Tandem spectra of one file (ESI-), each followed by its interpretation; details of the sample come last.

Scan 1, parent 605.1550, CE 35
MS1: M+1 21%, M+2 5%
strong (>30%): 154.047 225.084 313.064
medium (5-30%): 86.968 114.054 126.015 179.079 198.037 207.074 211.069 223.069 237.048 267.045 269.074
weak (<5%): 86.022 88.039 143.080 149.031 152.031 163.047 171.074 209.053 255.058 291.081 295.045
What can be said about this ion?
Ion formula probably C20H30N4NaO16-. This ion alone may not settle the call. Confidence 0.88. RT 10.0 min.
Peaks: 114.054 C3H9NNaO2- | 179.079 C4H11N4O4- | 207.074 C5H11N4O5- | 255.058 C5H11N4O8-

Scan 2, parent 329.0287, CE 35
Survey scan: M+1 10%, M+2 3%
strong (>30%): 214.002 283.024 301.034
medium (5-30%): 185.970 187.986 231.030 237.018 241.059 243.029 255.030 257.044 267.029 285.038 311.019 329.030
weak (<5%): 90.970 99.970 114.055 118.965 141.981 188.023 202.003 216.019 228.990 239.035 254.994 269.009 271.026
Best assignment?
Ion formula probably C16H9O8-. The call may need more than this one scan. Confidence 0.76. RT 10.1 min.
Peaks: 231.030 C12H7O5- loss of C4H2O3 | 243.029 C13H7O5- loss of C3H2O3 | 257.044 C14H9O5- loss of C2O3 | 301.034 C15H9O7- loss of CO | 329.030 C16H9O8- precursor

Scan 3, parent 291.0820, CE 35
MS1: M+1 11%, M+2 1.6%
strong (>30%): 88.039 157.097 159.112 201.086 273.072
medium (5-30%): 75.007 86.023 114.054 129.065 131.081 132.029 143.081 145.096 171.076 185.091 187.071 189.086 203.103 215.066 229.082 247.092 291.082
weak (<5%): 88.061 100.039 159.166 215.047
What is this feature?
Composition C10H15N2O8-; not identified further. RT 10.1 min.

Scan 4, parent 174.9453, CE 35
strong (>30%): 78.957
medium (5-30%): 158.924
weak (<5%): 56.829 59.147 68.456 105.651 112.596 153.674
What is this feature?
Likely inorganic or metal-containing ion. This scan alone may not settle the call. Confidence 0.78. RT 10.2 min.

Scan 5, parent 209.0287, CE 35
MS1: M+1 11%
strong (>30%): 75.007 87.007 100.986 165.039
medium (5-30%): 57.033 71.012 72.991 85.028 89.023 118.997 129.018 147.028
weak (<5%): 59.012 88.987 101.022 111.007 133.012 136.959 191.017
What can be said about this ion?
Ion C6H9O8-, likely [M-H]- of C6H10O8; structure open. Much of the strong signal is not assigned to this ion. RT 10.2 min.

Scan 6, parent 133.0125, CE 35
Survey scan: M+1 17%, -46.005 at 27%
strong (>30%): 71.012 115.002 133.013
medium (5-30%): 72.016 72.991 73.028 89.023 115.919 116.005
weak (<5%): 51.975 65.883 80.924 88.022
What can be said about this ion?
Neutral losses: H2O to 115.002, CO2 to 89.023, C2H4O2 to 72.991. RT 10.2 min.

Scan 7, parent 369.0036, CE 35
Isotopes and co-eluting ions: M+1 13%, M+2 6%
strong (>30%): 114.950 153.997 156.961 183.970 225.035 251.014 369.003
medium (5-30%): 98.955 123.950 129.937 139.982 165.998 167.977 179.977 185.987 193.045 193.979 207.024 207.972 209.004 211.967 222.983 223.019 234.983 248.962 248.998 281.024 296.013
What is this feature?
Likely inorganic or metal-containing ion. Confidence 0.80. RT 10.3 min.

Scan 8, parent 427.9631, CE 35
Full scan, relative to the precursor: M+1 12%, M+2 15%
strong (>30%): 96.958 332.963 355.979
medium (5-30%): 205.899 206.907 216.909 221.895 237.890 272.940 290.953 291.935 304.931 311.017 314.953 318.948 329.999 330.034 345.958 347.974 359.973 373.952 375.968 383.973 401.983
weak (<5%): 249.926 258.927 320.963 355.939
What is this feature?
Likely inorganic or metal-containing ion. Confidence 0.80. RT 10.3 min.

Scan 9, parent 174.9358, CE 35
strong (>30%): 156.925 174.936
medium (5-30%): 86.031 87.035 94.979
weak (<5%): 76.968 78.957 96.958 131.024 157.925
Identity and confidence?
Likely inorganic or metal-containing ion. Confidence 0.80. RT 10.5 min.

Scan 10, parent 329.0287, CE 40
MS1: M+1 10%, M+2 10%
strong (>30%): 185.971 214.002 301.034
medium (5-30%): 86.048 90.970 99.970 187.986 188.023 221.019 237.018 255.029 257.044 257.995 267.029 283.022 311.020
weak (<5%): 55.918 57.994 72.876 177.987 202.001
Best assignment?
Ion formula probably C16H9O8-. The call may need more than this one scan. Much of the strong signal is not assigned to this ion. RT 10.5 min.

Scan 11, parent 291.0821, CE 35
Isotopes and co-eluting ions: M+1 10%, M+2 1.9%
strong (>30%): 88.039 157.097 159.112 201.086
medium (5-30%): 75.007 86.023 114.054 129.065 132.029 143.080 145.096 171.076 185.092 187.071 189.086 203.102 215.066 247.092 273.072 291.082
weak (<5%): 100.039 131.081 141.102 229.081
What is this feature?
EDTA, O=C(O)CN(CCN(CC(=O)O)CC(=O)O)CC(=O)O; C10H16N2O8, [M-H]-. No standard was run. RT 10.5 min.

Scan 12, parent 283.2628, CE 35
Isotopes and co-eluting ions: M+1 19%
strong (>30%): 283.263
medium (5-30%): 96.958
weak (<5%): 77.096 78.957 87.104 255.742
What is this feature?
Composition C18H35O2-; not identified further. RT 10.6 min.

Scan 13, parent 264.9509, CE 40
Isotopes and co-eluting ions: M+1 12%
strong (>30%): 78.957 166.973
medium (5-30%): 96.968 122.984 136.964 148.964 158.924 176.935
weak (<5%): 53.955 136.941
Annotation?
[M-H]- of C3H8O10P2; best candidate, uncertain: 2,3-Bisphosphoglyceric acid, O=C(O)C(COP(=O)(O)O)OP(=O)(O)O. Much of the strong signal is not assigned to this ion. RT 10.7 min.

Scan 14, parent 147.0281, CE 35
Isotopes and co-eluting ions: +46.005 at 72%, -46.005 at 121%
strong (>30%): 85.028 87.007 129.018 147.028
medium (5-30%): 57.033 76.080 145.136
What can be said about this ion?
Neutral losses: H2O to 129.018, C2H4O2 to 87.007. RT 10.7 min.

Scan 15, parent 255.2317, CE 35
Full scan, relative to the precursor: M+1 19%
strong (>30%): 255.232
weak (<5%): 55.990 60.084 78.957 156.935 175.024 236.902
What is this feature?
Composition C16H31O2-; not identified further. RT 10.7 min.

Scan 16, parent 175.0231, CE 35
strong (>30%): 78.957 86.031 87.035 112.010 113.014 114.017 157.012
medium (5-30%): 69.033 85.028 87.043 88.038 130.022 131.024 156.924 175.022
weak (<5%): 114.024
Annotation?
Ion formula probably C6H7O6-. The call may need more than this one scan. Much of the strong signal is not assigned to this ion. The spectrum may be mixed. RT 10.8 min.

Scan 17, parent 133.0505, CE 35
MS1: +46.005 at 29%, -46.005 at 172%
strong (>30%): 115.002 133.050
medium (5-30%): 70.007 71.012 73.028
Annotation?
Ion formula probably C5H9O4-. RT 10.8 min.

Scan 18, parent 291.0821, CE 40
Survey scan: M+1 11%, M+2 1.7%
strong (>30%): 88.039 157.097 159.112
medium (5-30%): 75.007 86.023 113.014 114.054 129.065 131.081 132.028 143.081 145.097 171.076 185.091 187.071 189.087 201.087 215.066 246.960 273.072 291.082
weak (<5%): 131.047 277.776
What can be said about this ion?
EDTA, O=C(O)CN(CCN(CC(=O)O)CC(=O)O)CC(=O)O; C10H16N2O8, [M-H]-. No standard was run. RT 11.0 min.

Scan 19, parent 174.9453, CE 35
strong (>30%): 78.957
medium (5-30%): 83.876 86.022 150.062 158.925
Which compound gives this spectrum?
Likely inorganic or metal-containing ion. This scan alone may not settle the call. Confidence 0.76. RT 11.1 min.

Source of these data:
Source: Mus musculus
Acquired on: Thermo Q Exactive Orbitrap
Run details: genotype: wild type dam; health: normal pregnancy (euglycemic); time: embryonic day 10; material: maternal serum; treatment: 13C-glucose infusion of dam for 3 hours; chromatography: HILIC; SeQuant ZIC-HILIC (150 x 2.1mm,5um)
Study: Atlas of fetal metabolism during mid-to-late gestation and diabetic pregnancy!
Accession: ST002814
